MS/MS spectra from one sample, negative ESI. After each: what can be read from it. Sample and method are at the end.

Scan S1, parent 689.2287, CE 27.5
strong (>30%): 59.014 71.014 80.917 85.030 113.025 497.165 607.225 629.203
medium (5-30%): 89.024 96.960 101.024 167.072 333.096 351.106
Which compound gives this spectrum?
Tentative composition C30H41O18-.
Peak formulas, by exact mass: 607.225 C26H39O16- loss of C4H2O2 | 167.072 C9H11O3- | 113.025 C5H5O3- | 101.024 C4H5O3- | 89.024 C3H5O3- | 85.030 C4H5O2- | 71.014 C3H3O2- | 59.014 C2H3O2-

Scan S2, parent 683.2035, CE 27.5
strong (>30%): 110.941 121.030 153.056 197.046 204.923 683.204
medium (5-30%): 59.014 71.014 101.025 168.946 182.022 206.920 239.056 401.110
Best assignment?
Low-mass fragments fit 153.056 C8H9O3-, 101.025 C4H5O3-, 71.014 C3H3O2-, 59.014 C2H3O2-.

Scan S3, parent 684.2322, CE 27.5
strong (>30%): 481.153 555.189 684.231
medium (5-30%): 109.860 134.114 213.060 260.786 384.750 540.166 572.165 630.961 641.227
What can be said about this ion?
Mass differences fit HNCO to 641.227, C5H7NO3 to 555.189, C8H13NO5 to 481.153.

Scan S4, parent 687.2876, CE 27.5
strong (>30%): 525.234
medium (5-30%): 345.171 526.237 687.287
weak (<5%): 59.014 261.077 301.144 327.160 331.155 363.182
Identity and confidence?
Likely formula C32H48O16 ([M-H]-, ion C32H47O16-).
Peak formulas, by exact mass: 687.287 precursor | 525.234 C26H37O11- | 345.171 C20H25O5- | 331.155 C19H23O5-

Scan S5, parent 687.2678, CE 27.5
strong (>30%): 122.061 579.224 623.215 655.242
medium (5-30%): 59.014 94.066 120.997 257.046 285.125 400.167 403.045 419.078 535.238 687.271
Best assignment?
Mass differences fit CH4O to 655.242. Low-mass fragments fit 122.061 C7H8NO-, 94.066 C6H8N-, 59.014 C2H3O2-. Tentative formulas, best first: C36H39N4O10- (score 0.21, explains 95%).

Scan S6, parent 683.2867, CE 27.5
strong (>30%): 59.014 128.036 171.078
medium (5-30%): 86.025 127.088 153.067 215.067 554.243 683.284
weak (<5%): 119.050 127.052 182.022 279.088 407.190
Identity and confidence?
Mass differences fit C5H7NO3 to 554.243. Low-mass fragments fit 171.078 C7H11N2O3-, 153.067 C7H9N2O2-, 128.036 C5H6NO3-, 127.088 C6H11N2O-, 86.025 C3H4NO2-, 59.014 C2H3O2-. Tentative formulas, best first: C28H47N2O17- (score 0.38, explains 95%).

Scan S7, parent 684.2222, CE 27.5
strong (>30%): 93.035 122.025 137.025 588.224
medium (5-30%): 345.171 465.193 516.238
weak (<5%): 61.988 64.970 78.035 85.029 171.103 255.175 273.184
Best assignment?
Low-mass fragments fit 93.035 C6H5O-. Possible markers: 93.035 (phenolate). Tentative formulas, best first: C34H39NO12P- (score 0.27, explains 91%).

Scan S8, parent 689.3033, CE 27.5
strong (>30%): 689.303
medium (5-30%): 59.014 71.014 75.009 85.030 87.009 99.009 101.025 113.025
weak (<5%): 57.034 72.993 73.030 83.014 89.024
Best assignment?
Likely formula C32H50O16 ([M-H]-, ion C32H49O16-).
Peak formulas, by exact mass: 689.303 precursor | 113.025 C5H5O3- | 101.025 C4H5O3- | 99.009 C4H3O3- | 89.024 C3H5O3- | 87.009 C3H3O3- | 85.030 C4H5O2- | 83.014 C4H3O2- | 75.009 C2H3O3- | 73.030 C3H5O2- | 72.993 C2HO3- | 71.014 C3H3O2- | 59.014 C2H3O2- | 57.034 C3H5O-

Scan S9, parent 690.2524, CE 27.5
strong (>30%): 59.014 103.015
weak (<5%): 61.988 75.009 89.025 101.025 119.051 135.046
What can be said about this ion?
Low-mass fragments fit 59.014 C2H3O2-. Tentative formulas, best first: C32H40N3O14- (score 0.20, explains 100%).

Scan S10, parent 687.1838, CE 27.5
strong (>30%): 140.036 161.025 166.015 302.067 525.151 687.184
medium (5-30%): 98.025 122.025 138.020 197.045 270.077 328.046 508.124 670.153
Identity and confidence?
Low-mass fragments fit 140.036 C6H6NO3-, 98.025 C4H4NO2-.

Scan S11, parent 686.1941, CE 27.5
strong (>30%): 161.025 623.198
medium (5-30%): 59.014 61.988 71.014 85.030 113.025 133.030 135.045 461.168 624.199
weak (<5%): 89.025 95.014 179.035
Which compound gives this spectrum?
Tentative composition C29H36NO18-.
Peak formulas, by exact mass: 461.168 C20H29O12- | 179.035 C9H7O4- | 161.025 C9H5O3- | 135.045 C8H7O2- | 133.030 C8H5O2- | 113.025 C5H5O3- | 95.014 C5H3O2- | 89.025 C3H5O3- | 85.030 C4H5O2- | 71.014 C3H3O2- | 59.014 C2H3O2-

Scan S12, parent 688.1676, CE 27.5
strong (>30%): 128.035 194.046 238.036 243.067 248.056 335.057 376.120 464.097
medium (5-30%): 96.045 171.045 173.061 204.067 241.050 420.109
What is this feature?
Tentative formulas, best first: C35H30NO14- (score 0.84, explains 96%). If right, neutral C35H31NO14, [M-H]-. Assuming C35H30NO14-: peaks explained: 420.109 C23H18NO7-, 376.120 C22H18NO5-, 335.057 C19H11O6-, 248.056 C12H10NO5-, 243.067 C14H11O4-, 241.050 C14H9O4-, 238.036 C10H8NO6-, 204.067 C11H10NO3-, 194.046 C9H8NO4-, 173.061 C11H9O2-, 171.045 C11H7O2-, 128.035 C5H6NO3-, 96.045 C5H6NO-.

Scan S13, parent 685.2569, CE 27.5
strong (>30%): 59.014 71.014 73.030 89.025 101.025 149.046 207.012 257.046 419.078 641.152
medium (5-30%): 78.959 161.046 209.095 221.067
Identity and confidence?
Tentative composition C28H45O19-.
Peak formulas, by exact mass: 257.046 C14H9O5- | 221.067 C8H13O7- | 161.046 C6H9O5- | 149.046 C5H9O5- | 101.025 C4H5O3- | 89.025 C3H5O3- | 73.030 C3H5O2- | 71.014 C3H3O2- | 59.014 C2H3O2-

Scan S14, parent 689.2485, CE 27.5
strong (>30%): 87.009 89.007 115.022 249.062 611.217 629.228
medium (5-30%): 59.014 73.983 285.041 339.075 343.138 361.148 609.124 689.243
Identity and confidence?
Tentative composition C31H45O15S-.
Peak formulas, by exact mass: 689.243 precursor | 629.228 C29H41O13S- loss of C2H4O2 | 611.217 C29H39O12S- loss of C2H6O3 | 361.148 C20H25O4S- | 343.138 C20H23O3S- | 339.075 C12H19O9S- | 285.041 C15H9O6- | 249.062 C9H13O8- | 115.022 C5H7OS- | 89.007 C3H5OS- | 87.009 C3H3O3- | 59.014 C2H3O2-

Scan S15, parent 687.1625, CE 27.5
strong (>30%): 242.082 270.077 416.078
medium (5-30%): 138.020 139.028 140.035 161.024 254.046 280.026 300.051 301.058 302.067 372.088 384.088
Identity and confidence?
Low-mass fragments fit 140.035 C6H6NO3-.

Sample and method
Species named by the depositors: Scutellaria barbata
MS platform: Q Exactive
Project: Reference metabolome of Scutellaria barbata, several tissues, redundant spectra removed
